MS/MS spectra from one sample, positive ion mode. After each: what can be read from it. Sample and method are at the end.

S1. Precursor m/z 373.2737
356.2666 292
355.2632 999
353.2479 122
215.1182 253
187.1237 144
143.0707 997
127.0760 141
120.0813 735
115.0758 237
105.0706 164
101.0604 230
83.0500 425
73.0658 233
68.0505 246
Small ions: 127.0760 C7H11O2+, 120.0813 C8H10N+, 115.0758 C6H11O2+, 105.0706 C8H9+, 101.0604 C5H9O2+, 83.0500 C5H7O+. RT 510 s.

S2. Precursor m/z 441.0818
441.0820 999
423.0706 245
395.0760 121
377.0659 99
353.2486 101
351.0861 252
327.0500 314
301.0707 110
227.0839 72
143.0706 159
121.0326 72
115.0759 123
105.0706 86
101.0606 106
Composition C22H17O10+; not identified further. RT 508 s.

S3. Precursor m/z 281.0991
281.1003 408
191.0713 188 C11H11O3+
171.1018 999 C9H15O3+
163.0755 116 C10H11O2+
145.0499 131 C6H9O4+
143.0707 566
135.0809 206 C9H11O+
105.0704 158 C8H9+
101.0605 646 C5H9O2+
95.0864 144 C7H11+
81.0709 135 C6H9+
73.0658 291 C4H9O+
71.0503 166 C4H7O+
55.0553 133 C4H7+
Likely formula C12H18O6 ([M+Na]+, ion C12H18NaO6+). Confidence 0.87. RT 541 s.

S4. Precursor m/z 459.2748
423.0616 258
422.0592 999
394.0643 450
355.2628 429 C24H35O2+
354.2508 298
353.2477 887 C24H33O2+
336.2408 256
335.2371 835 C24H31O+
143.0708 476
123.0446 309 C7H7O2+
115.0759 360 C6H11O2+
105.0706 451 C8H9+
101.0604 282 C5H9O2+
95.0862 260 C7H11+
Best ion formula, uncertain: C27H39O6+. Confidence 0.58. RT 521 s.

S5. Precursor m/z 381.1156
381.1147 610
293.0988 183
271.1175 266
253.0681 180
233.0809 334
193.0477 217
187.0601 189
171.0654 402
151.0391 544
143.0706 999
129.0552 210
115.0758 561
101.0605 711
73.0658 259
Small ions: 129.0552 C6H9O3+, 115.0758 C6H11O2+, 101.0605 C5H9O2+. RT 505 s.

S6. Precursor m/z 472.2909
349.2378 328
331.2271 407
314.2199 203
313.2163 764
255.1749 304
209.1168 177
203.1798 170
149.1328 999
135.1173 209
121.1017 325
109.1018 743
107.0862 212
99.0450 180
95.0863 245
Small ions: 149.1328 C11H17+, 135.1173 C10H15+, 121.1017 C9H13+, 109.1018 C8H13+, 107.0862 C8H11+, 99.0450 C5H7O2+, 95.0863 C7H11+. RT 495 s.

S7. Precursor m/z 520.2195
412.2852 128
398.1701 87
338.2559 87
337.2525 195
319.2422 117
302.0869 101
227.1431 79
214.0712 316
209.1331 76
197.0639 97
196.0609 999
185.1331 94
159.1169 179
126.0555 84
Small ions: 159.1169 C12H15+, 126.0555 C6H8NO2+. RT 499 s.

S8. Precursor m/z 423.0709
423.0711 630 C22H15O9+ precursor
406.0642 82
405.0609 280 C22H13O8+
399.1439 44
378.0689 232
377.0656 999 C21H13O7+
353.0658 46 C19H13O7+
351.0870 68 C20H15O6+
143.0707 230
117.0550 35
115.0758 127
101.0606 74
100.1128 94
73.0658 60
Likely formula C22H14O9 ([M+H]+, ion C22H15O9+). Confidence 0.76. RT 523 s.

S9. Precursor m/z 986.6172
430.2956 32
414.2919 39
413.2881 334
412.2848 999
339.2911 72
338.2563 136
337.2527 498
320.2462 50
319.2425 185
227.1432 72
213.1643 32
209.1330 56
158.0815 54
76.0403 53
Small ions: 158.0815 C7H12NO3+, 76.0403 C2H6NO2+. RT 555 s.

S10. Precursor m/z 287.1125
269.1538 347
245.1020 153 C11H17O6+
241.1590 387
226.1673 215
225.1639 999
183.1172 132
145.0499 344 C6H9O4+
144.0815 177
143.0707 438
129.0550 159 C6H9O3+
115.0758 832 C6H11O2+
105.0705 125 C8H9+
101.0605 294 C5H9O2+
73.0658 274 C4H9O+
Best ion formula, uncertain: C13H19O7+. Confidence 0.84. RT 507 s.

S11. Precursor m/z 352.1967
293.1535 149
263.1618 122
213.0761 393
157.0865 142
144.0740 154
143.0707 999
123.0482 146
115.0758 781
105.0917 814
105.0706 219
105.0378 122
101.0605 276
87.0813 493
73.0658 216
Tentative formulas, best first: C15H30NO8+ (57% of fragment height). If right, neutral C15H26O8, [M+NH4]+. If C15H30NO8+: assigned ions: 157.0865 C8H13O3+, 115.0758 C6H11O2+, 105.0917 C5H13O2+, 105.0706 C8H9+, 101.0605 C5H9O2+, 87.0813 C5H11O+, 73.0658 C4H9O+. RT 520 s.

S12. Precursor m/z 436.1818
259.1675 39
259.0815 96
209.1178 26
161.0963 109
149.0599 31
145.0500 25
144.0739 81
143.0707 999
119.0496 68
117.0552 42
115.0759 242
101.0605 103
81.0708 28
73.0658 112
Tentative formulas, best first: C18H30NO11+ (79% of fragment height). If right, neutral C18H26O11, [M+NH4]+. If C18H30NO11+: assigned ions: 259.0815 C11H15O7+, 161.0963 C11H13O+, 119.0496 C8H7O+, 117.0552 C5H9O3+, 115.0759 C6H11O2+, 101.0605 C5H9O2+, 73.0658 C4H9O+. RT 533 s.

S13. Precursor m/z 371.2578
371.2581 999 C24H35O3+ precursor
355.2632 483
354.2509 107
353.2475 360 C24H33O2+
336.2402 44
335.2368 132 C24H31O+
259.1694 65 C17H23O2+
245.1537 99 C16H21O2+
229.1588 41 C16H21O+
227.1431 48 C16H19O+
213.1635 41
159.1169 42 C12H15+
145.1014 39 C11H13+
101.0604 44 C5H9O2+
Composition C24H35O3+; not identified further. Class: Steroids and steroid derivatives. Possibly formed in the source. Confidence 1.00. RT 547 s.

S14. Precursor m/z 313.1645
295.1156 168
269.1537 315
224.1406 178 C13H20O3+•
155.0705 458 C8H11O3+
153.0912 406 C9H13O2+
153.0540 159
143.0707 266
115.0758 513 C6H11O2+
113.0603 671 C6H9O2+
111.0446 185 C6H7O2+
101.0605 450 C5H9O2+
83.0500 999 C5H7O+
73.0658 311 C4H9O+
71.0865 226 C5H11+
Likely formula C16H24O6 ([M+H]+, ion C16H25O6+). Confidence 0.84. RT 526 s.

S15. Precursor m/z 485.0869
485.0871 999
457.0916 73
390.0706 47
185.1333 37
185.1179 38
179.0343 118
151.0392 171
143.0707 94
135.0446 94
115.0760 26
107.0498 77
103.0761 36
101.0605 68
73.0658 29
Tentative formulas, best first: C27H17O9+ (84% of fragment height). If C27H17O9+: assigned ions: 457.0916 C26H17O8+, 179.0343 C9H7O4+, 151.0392 C8H7O3+, 135.0446 C8H7O2+, 107.0498 C7H7O+. RT 535 s.

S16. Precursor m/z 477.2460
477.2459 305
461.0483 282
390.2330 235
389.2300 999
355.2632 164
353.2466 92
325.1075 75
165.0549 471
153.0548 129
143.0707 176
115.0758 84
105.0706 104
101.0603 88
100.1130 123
Small ions: 115.0758 C6H11O2+, 105.0706 C8H9+, 101.0603 C5H9O2+, 100.1130 C6H14N+. RT 497 s.

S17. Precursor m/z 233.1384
231.1859 153
187.0969 80 C9H15O4+
160.0996 269
159.0655 75 C7H11O4+
129.0915 122 C7H13O2+
129.0551 785 C6H9O3+
117.0550 70 C5H9O3+
115.0758 57 C6H11O2+
105.0699 112 C8H9+
104.0713 60
101.0605 79 C5H9O2+
101.0241 999 C4H5O3+
87.0813 183 C5H11O+
73.0658 76 C4H9O+
Likely formula C11H20O5 ([M+H]+, ion C11H21O5+). Confidence 0.84. RT 515 s.

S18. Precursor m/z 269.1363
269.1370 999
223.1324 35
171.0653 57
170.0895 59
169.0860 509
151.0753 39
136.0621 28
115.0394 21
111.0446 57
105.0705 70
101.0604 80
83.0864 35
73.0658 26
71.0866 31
Small ions: 136.0621 C5H6N5+, 105.0705 C8H9+, 101.0604 C5H9O2+, 83.0864 C6H11+. RT 540 s.

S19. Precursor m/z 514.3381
373.2740 91 C24H37O3+
356.2667 278
355.2633 999 C24H35O2+
354.2512 55 C16H36NO7+
353.2479 106 C24H33O2+
337.2524 76 C24H33O+
335.2368 85 C24H31O+
245.1544 50 C16H21O2+
229.0803 71
143.0708 53
135.0808 55 C9H11O+
122.0686 47
121.0653 496 C8H9O+
107.0499 47 C7H7O+
Likely formula C27H44O8 ([M+NH4]+, ion C27H48NO8+). Confidence 0.78. RT 519 s.
Chance of each structure for C27H44O8 [M+NH4]+: CC(CCC(=O)OC(=O)C(O)CO)C1CCC2C3C(O)CC4CC(O)CCC4(C)C3CC(O)C12C (7%); CC(CCC(=O)O)C1CCC2C3C(O)CC4CC(OC(=O)OCCO)CCC4(C)C3CC(O)C12C (in silico) (4%); other (89%)

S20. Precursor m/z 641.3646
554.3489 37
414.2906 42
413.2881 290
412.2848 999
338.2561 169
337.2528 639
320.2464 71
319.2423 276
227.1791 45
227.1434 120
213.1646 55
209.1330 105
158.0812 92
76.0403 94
Tentative formulas, best first: C32H53N2O11+ (84% of fragment height). RT 499 s.

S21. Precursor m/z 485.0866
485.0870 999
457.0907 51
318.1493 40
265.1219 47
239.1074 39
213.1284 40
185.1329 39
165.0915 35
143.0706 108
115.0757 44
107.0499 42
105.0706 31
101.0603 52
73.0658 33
Small ions: 115.0757 C6H11O2+, 107.0499 C7H7O+, 105.0706 C8H9+, 101.0603 C5H9O2+. RT 557 s.

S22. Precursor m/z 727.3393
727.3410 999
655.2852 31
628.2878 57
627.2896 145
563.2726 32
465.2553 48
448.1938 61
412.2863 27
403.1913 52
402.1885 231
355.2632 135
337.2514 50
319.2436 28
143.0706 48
Unknown. RT 540 s.

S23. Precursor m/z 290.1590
185.1178 66 C10H17O3+
143.0706 863
133.0864 489 C6H13O3+
129.0551 137 C6H9O3+
117.0551 54 C5H9O3+
115.0758 692 C6H11O2+
101.0604 279 C5H9O2+
101.0240 118 C4H5O3+
97.1019 151 C7H13+
89.0241 54 C3H5O3+
73.0658 999 C4H9O+
71.0865 162 C5H11+
61.0295 65 C2H5O2+
55.0554 55 C4H7+
Likely formula C13H20O6 ([M+NH4]+, ion C13H24NO6+). Confidence 0.86. RT 538 s.

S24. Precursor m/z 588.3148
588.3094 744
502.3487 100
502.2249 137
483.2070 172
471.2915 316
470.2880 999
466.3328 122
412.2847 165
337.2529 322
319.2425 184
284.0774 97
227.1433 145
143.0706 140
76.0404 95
Precursor loses C6H8O6 to 412.2847. RT 501 s.

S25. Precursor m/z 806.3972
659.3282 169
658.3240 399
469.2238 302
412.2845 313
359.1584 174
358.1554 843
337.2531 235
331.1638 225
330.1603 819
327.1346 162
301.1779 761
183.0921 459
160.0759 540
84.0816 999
Small ions: 84.0816 C5H10N+. RT 528 s.

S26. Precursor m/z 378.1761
157.0862 130 C8H13O3+
143.1070 309 C8H15O2+
143.0707 999
129.0552 126 C6H9O3+
115.0758 486 C6H11O2+
113.0602 310 C6H9O2+
101.0605 156 C5H9O2+
97.1020 105 C7H13+
95.0499 169 C6H7O+
88.0402 140
85.0656 88 C5H9O+
73.0658 278 C4H9O+
69.0709 109 C5H9+
57.0710 145 C4H9+
Best ion formula, uncertain: C16H28NO9+. Confidence 0.64. RT 560 s.

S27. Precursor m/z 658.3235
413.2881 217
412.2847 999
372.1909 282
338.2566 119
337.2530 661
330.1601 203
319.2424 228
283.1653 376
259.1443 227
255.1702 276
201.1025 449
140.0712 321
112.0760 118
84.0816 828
Small ions: 140.0712 C7H10NO2+, 112.0760 C6H10NO+, 84.0816 C5H10N+. RT 522 s.

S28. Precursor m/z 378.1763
205.1953 177
157.0863 98 C8H13O3+
143.1071 91 C8H15O2+
143.0707 999
129.0552 144 C6H9O3+
115.0758 500 C6H11O2+
113.0602 127 C6H9O2+
111.0446 86 C6H7O2+
105.0706 173 C8H9+
101.0605 172 C5H9O2+
97.1020 91 C7H13+
88.0402 237
73.0658 324 C4H9O+
69.0709 98 C5H9+
Best ion formula, uncertain: C16H28NO9+. Confidence 0.64. RT 525 s.

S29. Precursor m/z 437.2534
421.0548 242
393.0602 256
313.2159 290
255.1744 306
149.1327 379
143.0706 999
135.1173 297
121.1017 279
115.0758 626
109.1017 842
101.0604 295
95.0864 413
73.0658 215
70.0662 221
Small ions: 149.1327 C11H17+, 135.1173 C10H15+, 121.1017 C9H13+, 115.0758 C6H11O2+, 109.1017 C8H13+, 101.0604 C5H9O2+, 95.0864 C7H11+. RT 495 s.

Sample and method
Sample origin: Fusarium fujikuroi
Instrument: Q Exactive
Study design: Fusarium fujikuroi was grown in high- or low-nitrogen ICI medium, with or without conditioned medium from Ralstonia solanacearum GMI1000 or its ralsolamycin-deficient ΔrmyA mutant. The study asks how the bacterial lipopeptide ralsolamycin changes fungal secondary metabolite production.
Sample metadata: treatment: conditioned medium of R. solanacearum GMI1000 (ralsolamycin producer); medium: high-nitrogen ICI medium (60 mM NH4NO3); material: culture extract
Title: Fusarium
Accession: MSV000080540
